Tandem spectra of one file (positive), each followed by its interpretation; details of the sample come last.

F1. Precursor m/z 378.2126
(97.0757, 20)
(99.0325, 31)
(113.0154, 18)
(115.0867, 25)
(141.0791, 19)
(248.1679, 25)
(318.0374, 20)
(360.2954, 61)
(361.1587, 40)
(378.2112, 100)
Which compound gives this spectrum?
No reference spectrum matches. No formula scored well. Small ions: 115.0867 C5H11N2O+, 97.0757 C5H9N2+. Observed at 14.8 min.

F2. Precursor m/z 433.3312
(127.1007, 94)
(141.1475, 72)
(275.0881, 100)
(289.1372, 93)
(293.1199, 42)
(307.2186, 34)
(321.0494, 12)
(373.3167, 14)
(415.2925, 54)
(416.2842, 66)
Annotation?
Ion formula probably C27H45O4+. This scan alone may not settle the call. Much of the strong signal is not assigned to this ion. Observed at 14.3 min.

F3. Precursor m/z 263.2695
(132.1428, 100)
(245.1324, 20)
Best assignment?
Ion formula probably C14H35N2O2+. This scan alone may not settle the call. Much of the strong signal is not assigned to this ion. Observed at 14.9 min.

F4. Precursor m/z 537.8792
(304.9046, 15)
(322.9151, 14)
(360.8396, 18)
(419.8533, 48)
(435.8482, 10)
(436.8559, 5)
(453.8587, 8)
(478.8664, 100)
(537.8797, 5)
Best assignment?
Reads as inorganic or metal-containing ion. (p = 0.80). Observed at 15.1 min.

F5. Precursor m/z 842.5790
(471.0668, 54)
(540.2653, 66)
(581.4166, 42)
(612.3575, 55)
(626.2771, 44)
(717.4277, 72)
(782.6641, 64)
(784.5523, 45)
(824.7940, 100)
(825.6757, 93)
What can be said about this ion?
Ion formula probably C50H76N5O6+. This ion alone may not settle the call. Observed at 14.7 min.

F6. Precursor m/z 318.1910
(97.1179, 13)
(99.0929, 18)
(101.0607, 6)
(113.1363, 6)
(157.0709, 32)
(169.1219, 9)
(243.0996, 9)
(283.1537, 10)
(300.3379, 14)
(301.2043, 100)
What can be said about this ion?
Ion formula C15H28NO6+; adduct and structure open. This scan alone may not settle the call. Much of the strong signal is not assigned to this ion. Observed at 15.4 min.

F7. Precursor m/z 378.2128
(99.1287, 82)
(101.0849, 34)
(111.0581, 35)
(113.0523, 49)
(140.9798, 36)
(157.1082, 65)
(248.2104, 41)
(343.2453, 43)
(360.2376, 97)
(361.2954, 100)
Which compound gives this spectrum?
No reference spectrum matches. No formula scored well. Small ions: 157.1082 C6H13N4O+. Observed at 14.4 min.

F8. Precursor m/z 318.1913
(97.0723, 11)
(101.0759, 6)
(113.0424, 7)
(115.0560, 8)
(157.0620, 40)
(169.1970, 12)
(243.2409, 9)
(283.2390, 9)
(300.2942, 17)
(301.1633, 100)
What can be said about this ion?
Likely formula C15H24O6 ([M+NH4]+, ion C15H28NO6+). This scan alone may not settle the call. (p = 0.84). Observed at 15.0 min.
Possible structures for C15H24O6 [M+NH4]+ (probability): CC=COC1C(C2COC(C)(C)O2)OC2OC(C)(C)OC21 (10%); something else (90%)
Assigned peaks: 301.1633 C15H25O6+ (NH3 lost)

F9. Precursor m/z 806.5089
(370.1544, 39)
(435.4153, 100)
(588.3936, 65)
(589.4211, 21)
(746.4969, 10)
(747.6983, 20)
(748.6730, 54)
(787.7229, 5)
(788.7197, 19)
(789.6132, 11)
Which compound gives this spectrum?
Likely formula C48H69N3O6 ([M+Na]+, ion C48H69N3NaO6+). This scan alone may not settle the call. (p = 0.72). Observed at 14.8 min.
Possible structures for C48H69N3O6 [M+Na]+ (probability): Irganox 3114, CC(C)(C)c1cc(Cn2c(=O)n(Cc3cc(C(C)(C)C)c(O)c(C(C)(C)C)c3)c(=O)n(Cc3cc(C(C)(C)C)c(O)c(C(C)(C)C)c3)c2=O)cc(C(C)(C)C)c1O (30%); something else (70%)
Assigned peaks: 746.4969 C47H67N2NaO4+•

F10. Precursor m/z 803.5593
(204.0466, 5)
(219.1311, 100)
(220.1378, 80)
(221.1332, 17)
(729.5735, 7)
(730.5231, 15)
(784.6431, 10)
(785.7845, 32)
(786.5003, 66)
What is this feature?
Ion formula probably C48H73N4O6+. What was isolated is the M+2 isotope of that ion. Observed at 14.7 min.

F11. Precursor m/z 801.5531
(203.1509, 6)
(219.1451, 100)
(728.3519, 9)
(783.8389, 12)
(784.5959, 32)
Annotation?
[M+NH4]+ of C48H69N3O6; a weak lead is Irganox 3114, CC(C)(C)c1cc(Cn2c(=O)n(Cc3cc(C(C)(C)C)c(O)c(C(C)(C)C)c3)c(=O)n(Cc3cc(C(C)(C)C)c(O)c(C(C)(C)C)c3)c2=O)cc(C(C)(C)C)c1O or something close to it. This scan alone may not settle the call. (p = 0.66). Observed at 14.5 min.
Possible structures for C48H69N3O6 [M+NH4]+ (probability): Irganox 3114, CC(C)(C)c1cc(Cn2c(=O)n(Cc3cc(C(C)(C)C)c(O)c(C(C)(C)C)c3)c(=O)n(Cc3cc(C(C)(C)C)c(O)c(C(C)(C)C)c3)c2=O)cc(C(C)(C)C)c1O (28%); something else (72%)
Assigned peaks: 219.1451 C8H19N4O3+; 203.1509 C8H19N4O2+

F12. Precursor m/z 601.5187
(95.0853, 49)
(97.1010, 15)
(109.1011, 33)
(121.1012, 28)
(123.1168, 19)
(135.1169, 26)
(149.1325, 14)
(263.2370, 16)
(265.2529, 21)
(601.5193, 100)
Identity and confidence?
Likely formula C39H70O5 ([M+H-H2O]+, ion C39H69O4+). (p = 0.84). Observed at 15.5 min.
Assigned peaks: 601.5193 C39H69O4+ precursor; 265.2529 C18H33O+; 263.2370 C18H31O+; 149.1325 C11H17+; 135.1169 C10H15+; 123.1168 C9H15+; 121.1012 C9H13+; 109.1011 C8H13+; 97.1010 C7H13+; 95.0853 C7H11+

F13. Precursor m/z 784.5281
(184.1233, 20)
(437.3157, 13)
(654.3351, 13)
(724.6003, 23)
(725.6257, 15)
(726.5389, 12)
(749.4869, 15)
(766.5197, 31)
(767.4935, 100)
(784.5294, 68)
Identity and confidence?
Ion formula probably C46H75NO7P+. This scan alone may not settle the call. Observed at 14.6 min.

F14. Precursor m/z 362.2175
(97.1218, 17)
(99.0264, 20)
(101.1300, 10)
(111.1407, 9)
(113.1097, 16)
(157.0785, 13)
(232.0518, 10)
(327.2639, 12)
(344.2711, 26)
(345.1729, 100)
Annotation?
Ion formula C17H32NO7+; adduct and structure open. This scan alone may not settle the call. Observed at 14.8 min.

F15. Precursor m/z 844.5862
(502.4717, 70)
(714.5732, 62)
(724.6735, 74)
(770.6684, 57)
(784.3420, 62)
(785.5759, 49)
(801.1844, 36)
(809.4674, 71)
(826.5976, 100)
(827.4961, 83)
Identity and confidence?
Ion formula probably C49H83NO8P+. This scan alone may not settle the call. Observed at 14.6 min.

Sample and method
Acquired on: LTQ Velos ETD
Method: LC-MS/MS lipidomics positive mode
Run type: pooled QC
Dataset: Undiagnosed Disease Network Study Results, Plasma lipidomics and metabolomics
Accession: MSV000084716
